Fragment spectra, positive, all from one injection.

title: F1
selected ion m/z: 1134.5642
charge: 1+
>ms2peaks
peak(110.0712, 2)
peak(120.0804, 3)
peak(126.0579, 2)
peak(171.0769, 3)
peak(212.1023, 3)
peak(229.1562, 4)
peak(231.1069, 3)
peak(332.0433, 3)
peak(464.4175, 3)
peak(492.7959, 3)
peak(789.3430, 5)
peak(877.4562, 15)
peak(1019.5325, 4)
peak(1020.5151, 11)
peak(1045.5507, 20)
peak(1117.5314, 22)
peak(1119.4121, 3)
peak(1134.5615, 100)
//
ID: Fragments with one fitting formula: 171.0769 C7H11N2O3+, 120.0804 C8H10N+, 110.0712 C5H8N3+. Retention time: 5.4 min.

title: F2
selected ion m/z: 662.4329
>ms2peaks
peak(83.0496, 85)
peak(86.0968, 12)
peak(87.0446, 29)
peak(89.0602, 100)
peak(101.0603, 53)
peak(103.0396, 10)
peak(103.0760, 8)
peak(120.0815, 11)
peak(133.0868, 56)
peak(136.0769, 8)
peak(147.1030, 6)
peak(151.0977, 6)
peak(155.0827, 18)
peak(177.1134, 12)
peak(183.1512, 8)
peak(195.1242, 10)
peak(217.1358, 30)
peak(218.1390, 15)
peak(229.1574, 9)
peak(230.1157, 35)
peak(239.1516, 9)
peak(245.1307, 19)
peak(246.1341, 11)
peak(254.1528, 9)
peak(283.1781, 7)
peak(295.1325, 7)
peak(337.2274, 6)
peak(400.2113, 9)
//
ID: Ion formula probably C30H64NO14+. This spectrum alone may not be enough to confirm it. Retention time: 5.6 min.
Structure candidates for C30H60O14 [M+NH4]+, most likely first: C=CCOCCOCCOCCOCCOCCOCCOCCOCCOCCOCCOCCOCCOCCOC 10%; none of these 90%
Peak assignments: 295.1325 = C19H19O3+; 246.1341 = C11H20NO5+; 103.0760 = C5H11O2+; 103.0396 = C4H7O3+; 101.0603 = C5H9O2+; 89.0602 = C4H9O2+; 87.0446 = C4H7O2+; 83.0496 = C5H7O+

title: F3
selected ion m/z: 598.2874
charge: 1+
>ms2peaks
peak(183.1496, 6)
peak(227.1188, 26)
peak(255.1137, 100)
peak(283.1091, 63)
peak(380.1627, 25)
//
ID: C30H40N5O8+; most likely C30H39N5O8 as [M+H]+. No structure assigned. Retention time: 5.8 min.
Peak assignments: 380.1627 = C23H24O5+•; 255.1137 = C15H15N2O2+; 227.1188 = C14H15N2O+; 183.1496 = C10H19N2O+

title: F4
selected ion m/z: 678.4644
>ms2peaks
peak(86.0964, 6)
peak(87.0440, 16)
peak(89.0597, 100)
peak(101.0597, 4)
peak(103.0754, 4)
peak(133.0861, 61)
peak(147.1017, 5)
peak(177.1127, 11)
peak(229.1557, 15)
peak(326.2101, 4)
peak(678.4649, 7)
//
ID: C31H68NO14+; most likely C31H64O14 as [M+NH4]+. No structure assigned. Likely class: Organooxygen compounds. Retention time: 5.5 min.
Peak assignments: 678.4649 = C31H68NO14+ precursor; 177.1127 = C8H17O4+; 147.1017 = C7H15O3+; 103.0754 = C5H11O2+; 101.0597 = C5H9O2+; 89.0597 = C4H9O2+; 87.0440 = C4H7O2+

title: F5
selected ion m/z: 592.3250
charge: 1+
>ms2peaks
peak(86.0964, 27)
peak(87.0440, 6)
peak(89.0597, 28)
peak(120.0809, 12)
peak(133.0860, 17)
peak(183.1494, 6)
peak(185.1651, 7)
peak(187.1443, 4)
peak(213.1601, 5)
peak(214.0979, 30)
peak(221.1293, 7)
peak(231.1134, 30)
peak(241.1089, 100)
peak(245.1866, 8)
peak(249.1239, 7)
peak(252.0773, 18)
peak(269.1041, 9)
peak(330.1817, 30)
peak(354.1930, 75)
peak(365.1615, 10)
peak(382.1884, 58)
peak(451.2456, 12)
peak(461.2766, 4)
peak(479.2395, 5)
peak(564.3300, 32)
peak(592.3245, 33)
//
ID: Ion formula probably C31H42N7O5+. Retention time: 5.6 min.
Peak assignments: 592.3245 = C31H42N7O5+ precursor; 564.3300 = C30H42N7O4+ (loss of CO); 479.2395 = C25H31N6O4+; 461.2766 = C24H37N4O5+; 451.2456 = C24H31N6O3+; 382.1884 = C20H24N5O3+; 365.1615 = C20H21N4O3+; 354.1930 = C19H24N5O2+; 330.1817 = C18H24N3O3+; 269.1041 = C14H13N4O2+; 252.0773 = C14H10N3O2+; 249.1239 = C13H17N2O3+; 245.1866 = C12H25N2O3+; 241.1089 = C13H13N4O+; 231.1134 = C13H15N2O2+; 221.1293 = C12H17N2O2+; 214.0979 = C12H12N3O+; 213.1601 = C11H21N2O2+; 187.1443 = C9H19N2O2+; 185.1651 = C10H21N2O+; 183.1494 = C10H19N2O+; 120.0809 = C8H10N+; 87.0440 = C4H7O2+; 86.0964 = C5H12N+

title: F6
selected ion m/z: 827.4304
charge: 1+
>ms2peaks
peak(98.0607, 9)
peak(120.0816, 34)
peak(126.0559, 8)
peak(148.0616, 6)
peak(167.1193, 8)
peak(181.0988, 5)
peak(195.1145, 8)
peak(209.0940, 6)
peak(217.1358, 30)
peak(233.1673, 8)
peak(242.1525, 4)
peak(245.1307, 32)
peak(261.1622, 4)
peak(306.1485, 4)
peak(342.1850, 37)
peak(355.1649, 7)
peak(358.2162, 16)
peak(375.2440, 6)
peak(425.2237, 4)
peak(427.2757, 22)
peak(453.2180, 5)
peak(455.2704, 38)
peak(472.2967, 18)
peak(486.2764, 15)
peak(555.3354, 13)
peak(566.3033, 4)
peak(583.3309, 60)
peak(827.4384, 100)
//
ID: Fragments with one fitting formula: 148.0616 C6H6N5+, 98.0607 C5H8NO+. Retention time: 5.1 min.

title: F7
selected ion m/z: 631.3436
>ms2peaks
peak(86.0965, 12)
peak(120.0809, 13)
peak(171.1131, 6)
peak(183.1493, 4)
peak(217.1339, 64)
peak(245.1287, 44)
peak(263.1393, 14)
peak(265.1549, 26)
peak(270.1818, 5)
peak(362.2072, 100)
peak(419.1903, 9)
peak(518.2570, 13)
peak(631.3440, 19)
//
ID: Fragments with one fitting formula: 171.1131 C8H15N2O2+, 120.0809 C8H10N+, 86.0965 C5H12N+. Retention time: 5.5 min.

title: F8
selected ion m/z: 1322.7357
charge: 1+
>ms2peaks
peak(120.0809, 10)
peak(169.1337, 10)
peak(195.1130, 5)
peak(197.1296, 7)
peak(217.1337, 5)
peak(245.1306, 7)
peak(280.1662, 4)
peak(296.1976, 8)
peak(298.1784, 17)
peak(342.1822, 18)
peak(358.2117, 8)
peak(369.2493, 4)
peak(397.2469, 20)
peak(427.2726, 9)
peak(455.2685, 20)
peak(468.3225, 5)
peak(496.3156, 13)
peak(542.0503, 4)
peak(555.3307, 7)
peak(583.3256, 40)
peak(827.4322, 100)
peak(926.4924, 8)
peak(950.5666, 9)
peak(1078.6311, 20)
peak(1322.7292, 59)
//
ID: Fragments with one fitting formula: 169.1337 C9H17N2O+, 120.0809 C8H10N+. Retention time: 5.8 min.

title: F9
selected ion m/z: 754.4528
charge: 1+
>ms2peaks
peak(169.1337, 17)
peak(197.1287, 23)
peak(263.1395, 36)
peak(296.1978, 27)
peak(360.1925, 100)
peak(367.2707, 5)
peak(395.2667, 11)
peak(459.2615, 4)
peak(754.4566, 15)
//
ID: Ion formula probably C39H60N7O8+. Retention time: 5.4 min.
Structure candidates for C39H59N7O8 [M+H]+, most likely first: CC(C)C(NC(=O)C1CCCN1)C(=O)NC(C(=O)NC(C(=O)N1CCCC1C(=O)N1CCCC1C(=O)NC(Cc1ccccc1)C(=O)O)C(C)C)C(C)C (in silico) 7%; CC(C)C(N)C(=O)N1CCCC1C(=O)NC(C(=O)NC(C(=O)N1CCCC1C(=O)N1CCCC1C(=O)NC(Cc1ccccc1)C(=O)O)C(C)C)C(C)C (in silico) 3%; none of these 90%
Peak assignments: 754.4566 = C39H60N7O8+ precursor; 459.2615 = C24H35N4O5+; 296.1978 = C15H26N3O3+; 263.1395 = C14H19N2O3+; 197.1287 = C10H17N2O2+; 169.1337 = C9H17N2O+

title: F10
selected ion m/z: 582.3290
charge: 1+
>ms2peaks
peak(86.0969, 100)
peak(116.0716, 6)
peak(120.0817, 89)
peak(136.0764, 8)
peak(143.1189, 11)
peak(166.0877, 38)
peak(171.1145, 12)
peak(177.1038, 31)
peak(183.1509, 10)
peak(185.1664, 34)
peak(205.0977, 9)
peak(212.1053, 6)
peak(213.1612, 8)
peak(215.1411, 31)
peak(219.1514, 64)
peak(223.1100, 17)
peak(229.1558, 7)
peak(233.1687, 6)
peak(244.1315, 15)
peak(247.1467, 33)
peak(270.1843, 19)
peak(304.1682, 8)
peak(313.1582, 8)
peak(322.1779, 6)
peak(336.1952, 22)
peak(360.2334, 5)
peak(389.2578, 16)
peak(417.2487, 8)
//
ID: C29H45N5NaO6+; most likely C29H45N5O6 as [M+Na]+. No structure assigned. Likely class: Polypeptides. Another ion of the same compound would help confirm this. Retention time: 5.8 min.
Peak assignments: 360.2334 = C25H30NO+; 336.1952 = C22H26NO2+; 322.1779 = C19H25NNaO2+; 313.1582 = C23H21O+; 304.1682 = C19H23NNaO+; 244.1315 = C13H19NNaO2+; 229.1558 = C14H22NaO+; 223.1100 = C14H16NaO+; 215.1411 = C13H20NaO+; 212.1053 = C12H15NNaO+; 205.0977 = C11H13N2O2+; 143.1189 = C7H15N2O+; 136.0764 = C8H10NO+; 120.0817 = C8H10N+; 116.0716 = C5H10NO2+; 86.0969 = C5H12N+

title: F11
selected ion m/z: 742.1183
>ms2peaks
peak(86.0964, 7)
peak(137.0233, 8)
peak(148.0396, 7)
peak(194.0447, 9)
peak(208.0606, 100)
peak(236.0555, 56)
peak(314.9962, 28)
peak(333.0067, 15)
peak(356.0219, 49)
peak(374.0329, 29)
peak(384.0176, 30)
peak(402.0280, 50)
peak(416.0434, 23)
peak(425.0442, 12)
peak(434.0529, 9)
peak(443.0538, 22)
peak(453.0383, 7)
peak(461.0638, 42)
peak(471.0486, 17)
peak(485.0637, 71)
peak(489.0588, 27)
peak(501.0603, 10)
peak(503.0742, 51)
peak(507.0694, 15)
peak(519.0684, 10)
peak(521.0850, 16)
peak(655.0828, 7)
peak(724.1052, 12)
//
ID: Tentative formulas, best first: C33H29NO17P+ (score 0.42, explains 100%). Mass differences fit H2O to 724.1052. Fragments with one fitting formula: 86.0964 C5H12N+. Retention time: 5.8 min.

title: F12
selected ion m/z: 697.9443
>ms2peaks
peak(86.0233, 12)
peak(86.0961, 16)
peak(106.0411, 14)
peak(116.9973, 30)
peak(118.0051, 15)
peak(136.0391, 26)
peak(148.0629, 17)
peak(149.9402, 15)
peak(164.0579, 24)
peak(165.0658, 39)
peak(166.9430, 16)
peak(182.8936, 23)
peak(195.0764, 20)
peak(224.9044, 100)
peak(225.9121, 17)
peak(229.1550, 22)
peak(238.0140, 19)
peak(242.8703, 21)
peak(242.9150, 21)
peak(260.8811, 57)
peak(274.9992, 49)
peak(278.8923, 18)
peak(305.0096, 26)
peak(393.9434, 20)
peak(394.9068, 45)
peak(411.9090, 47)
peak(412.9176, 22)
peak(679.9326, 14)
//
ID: Mass differences fit H2O to 679.9326. Fragments with one fitting formula: 86.0961 C5H12N+, 86.0233 C3H4NO2+. Retention time: 5.4 min.

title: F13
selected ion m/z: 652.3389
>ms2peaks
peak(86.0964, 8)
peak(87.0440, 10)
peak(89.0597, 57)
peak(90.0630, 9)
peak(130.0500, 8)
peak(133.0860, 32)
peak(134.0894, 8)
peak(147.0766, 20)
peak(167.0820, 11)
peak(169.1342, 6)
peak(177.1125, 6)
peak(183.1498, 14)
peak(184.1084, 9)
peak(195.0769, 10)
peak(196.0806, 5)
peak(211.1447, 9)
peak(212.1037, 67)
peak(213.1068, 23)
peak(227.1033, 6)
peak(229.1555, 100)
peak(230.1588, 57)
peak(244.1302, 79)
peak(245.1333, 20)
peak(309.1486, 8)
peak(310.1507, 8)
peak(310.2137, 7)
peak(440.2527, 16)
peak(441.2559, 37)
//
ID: C30H47N6O10+; most likely C30H46N6O10 as [M+H]+. No structure assigned. The selected precursor is its M+1 isotope peak. Retention time: 5.5 min.

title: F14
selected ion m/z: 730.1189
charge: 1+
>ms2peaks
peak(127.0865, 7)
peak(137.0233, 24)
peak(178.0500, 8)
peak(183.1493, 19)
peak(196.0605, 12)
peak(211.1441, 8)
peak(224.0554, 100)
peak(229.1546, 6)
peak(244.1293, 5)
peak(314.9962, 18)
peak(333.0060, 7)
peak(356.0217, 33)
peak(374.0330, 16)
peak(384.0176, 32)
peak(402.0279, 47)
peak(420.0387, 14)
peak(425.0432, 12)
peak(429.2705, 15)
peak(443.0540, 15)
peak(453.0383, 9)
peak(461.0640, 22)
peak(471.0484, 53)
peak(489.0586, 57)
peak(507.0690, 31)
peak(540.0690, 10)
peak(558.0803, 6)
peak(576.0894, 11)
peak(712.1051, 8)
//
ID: Fragments with one fitting formula: 127.0865 C6H11N2O+. Retention time: 5.3 min.

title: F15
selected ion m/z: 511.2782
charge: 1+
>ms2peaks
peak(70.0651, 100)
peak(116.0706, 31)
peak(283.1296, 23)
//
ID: Tentative formulas, best first: C24H39N4O8+ (score 0.09, explains 100%). Fragments with one fitting formula: 116.0706 C5H10NO2+, 70.0651 C4H8N+. Retention time: 5.6 min.

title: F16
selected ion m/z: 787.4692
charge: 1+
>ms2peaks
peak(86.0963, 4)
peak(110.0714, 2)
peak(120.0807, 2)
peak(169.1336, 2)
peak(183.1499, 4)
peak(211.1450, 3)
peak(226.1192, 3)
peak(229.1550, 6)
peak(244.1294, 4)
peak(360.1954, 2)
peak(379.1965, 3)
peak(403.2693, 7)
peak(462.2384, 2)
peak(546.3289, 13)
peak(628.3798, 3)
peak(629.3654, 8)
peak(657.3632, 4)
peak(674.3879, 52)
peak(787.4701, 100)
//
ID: Ion formula probably C37H64N8NaO9+. Retention time: 5.2 min.
Peak assignments: 787.4701 = C37H64N8NaO9+ precursor; 244.1294 = C10H18N3O4+; 229.1550 = C11H21N2O3+; 226.1192 = C10H16N3O3+; 183.1499 = C10H19N2O+; 169.1336 = C9H17N2O+; 120.0807 = C8H10N+; 110.0714 = C5H8N3+; 86.0963 = C5H12N+

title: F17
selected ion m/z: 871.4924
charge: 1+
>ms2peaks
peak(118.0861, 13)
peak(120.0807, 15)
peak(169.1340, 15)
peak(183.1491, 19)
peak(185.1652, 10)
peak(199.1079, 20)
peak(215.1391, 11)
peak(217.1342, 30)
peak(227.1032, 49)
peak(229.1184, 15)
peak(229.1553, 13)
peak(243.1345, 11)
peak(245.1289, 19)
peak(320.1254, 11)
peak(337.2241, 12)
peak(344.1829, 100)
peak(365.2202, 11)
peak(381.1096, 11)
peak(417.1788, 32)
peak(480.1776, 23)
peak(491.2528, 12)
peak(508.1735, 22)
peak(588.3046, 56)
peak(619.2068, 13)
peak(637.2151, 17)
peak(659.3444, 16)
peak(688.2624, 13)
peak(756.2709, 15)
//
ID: C43H67N8O11+; most likely C43H66N8O11 as [M+H]+. No structure assigned. A better scan would help confirm this. Retention time: 5.4 min.
Peak assignments: 659.3444 = C36H51O11+; 480.1776 = C25H26N3O7+; 365.2202 = C19H25N8+; 337.2241 = C17H29N4O3+; 245.1289 = C14H17N2O2+; 229.1553 = C11H21N2O3+; 229.1184 = C10H17N2O4+; 217.1342 = C13H17N2O+; 215.1391 = C10H19N2O3+; 199.1079 = C9H15N2O3+; 185.1652 = C10H21N2O+; 183.1491 = C10H19N2O+; 169.1340 = C9H17N2O+; 120.0807 = C8H10N+; 118.0861 = C5H12NO2+

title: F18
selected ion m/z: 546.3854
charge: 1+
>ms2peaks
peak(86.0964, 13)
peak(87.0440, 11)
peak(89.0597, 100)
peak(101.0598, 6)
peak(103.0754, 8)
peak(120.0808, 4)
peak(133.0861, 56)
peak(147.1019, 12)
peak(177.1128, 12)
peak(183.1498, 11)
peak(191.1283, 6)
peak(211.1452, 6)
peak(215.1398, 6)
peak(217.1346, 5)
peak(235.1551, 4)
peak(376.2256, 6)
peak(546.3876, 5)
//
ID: C25H56NO11+; most likely C25H52O11 as [M+NH4]+. No structure assigned. Likely class: Organooxygen compounds. Retention time: 5.0 min.
Peak assignments: 546.3876 = C25H56NO11+ precursor; 235.1551 = C11H23O5+; 191.1283 = C9H19O4+; 177.1128 = C8H17O4+; 147.1019 = C7H15O3+; 103.0754 = C5H11O2+; 101.0598 = C5H9O2+; 89.0597 = C4H9O2+; 87.0440 = C4H7O2+

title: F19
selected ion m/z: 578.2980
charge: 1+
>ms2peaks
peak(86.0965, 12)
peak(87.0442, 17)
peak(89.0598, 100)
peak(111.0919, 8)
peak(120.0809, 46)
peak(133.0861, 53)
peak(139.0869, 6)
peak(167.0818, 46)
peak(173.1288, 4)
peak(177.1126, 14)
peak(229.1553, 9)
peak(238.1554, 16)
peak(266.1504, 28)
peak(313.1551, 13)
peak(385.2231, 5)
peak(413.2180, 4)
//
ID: Fragments with one fitting formula: 167.0818 C8H11N2O2+, 139.0869 C7H11N2O+, 120.0809 C8H10N+, 111.0919 C6H11N2+, 89.0598 C4H9O2+, 87.0442 C4H7O2+, 86.0965 C5H12N+. Retention time: 5.5 min.

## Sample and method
Sample origin: Escherichia coli
Acquired on: Orbitrap ID-X
Extract: XAD resin
Method: Orbitrap ID-X LC-MS/MS
Dataset: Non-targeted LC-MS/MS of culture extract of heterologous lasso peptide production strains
